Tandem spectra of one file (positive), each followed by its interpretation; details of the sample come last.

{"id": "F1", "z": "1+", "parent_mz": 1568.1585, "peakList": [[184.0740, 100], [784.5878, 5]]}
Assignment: Likely the lipid PC 36:3 (C44H82NO8P, [2M+H]+). This ion alone may not settle the call. Eluted at 9.3 min. Energy setting: 27.5.
Assigned peaks: 184.0740 = C5H15NO4P+

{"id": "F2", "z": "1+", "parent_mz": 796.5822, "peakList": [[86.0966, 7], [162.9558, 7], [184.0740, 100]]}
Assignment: Tentative composition C45H83NO8P+. Eluted at 9.4 min. Energy setting: 27.5.
Assigned peaks: 86.0966 = C5H12N+; 184.0740 = C5H15NO4P+

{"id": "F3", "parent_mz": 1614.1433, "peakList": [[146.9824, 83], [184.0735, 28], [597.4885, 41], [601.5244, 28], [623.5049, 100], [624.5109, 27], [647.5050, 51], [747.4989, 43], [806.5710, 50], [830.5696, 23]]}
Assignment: Tentative composition C90H164N2NaO16P2+. This ion alone may not settle the call. Some main peaks are unassigned, so the spectrum may be mixed. Eluted at 9.4 min. Energy setting: 27.5.

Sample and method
Mass spectrometer: Thermo Q Exactive Orbitrap
Study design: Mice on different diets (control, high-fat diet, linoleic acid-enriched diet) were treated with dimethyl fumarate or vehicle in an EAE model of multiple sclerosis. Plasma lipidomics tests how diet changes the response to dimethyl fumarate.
Run type: pooled QC
Sample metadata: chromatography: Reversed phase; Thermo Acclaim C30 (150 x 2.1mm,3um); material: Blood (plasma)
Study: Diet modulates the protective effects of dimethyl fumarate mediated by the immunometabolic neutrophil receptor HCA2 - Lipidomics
